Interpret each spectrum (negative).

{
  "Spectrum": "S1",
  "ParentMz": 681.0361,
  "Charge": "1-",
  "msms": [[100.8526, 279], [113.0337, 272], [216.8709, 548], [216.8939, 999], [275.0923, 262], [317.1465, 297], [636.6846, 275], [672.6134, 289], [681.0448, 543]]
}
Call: Reads as inorganic or metal-containing ion. Estimated probability 0.65. RT 16.5 min.

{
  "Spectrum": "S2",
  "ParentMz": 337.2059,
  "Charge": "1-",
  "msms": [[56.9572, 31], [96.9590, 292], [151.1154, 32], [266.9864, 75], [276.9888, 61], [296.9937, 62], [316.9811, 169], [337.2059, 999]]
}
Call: Composition C16H33O5S-; not identified further. RT 16.5 min.

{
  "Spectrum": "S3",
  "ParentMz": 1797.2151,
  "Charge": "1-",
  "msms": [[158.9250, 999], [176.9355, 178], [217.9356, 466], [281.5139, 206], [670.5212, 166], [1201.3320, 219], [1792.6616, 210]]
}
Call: Best ion formula, uncertain: C94H177N2O25P2-. The selected precursor is its M+1 isotope peak. RT 16.4 min.

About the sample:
Sample origin: Mus musculus
MS platform: Thermo Q Exactive HF-X Orbitrap
Run details: method: reversed phase C18 lipidomics, positive/negative switching; material: liver; strain: C57BL/6J; genotype: wild type; extract: water/methanol/MTBE liquid-liquid partition; chromatography: Reversed phase; Acquity BEH C18 (100 x 2.1mm, 1.7um)
Dataset: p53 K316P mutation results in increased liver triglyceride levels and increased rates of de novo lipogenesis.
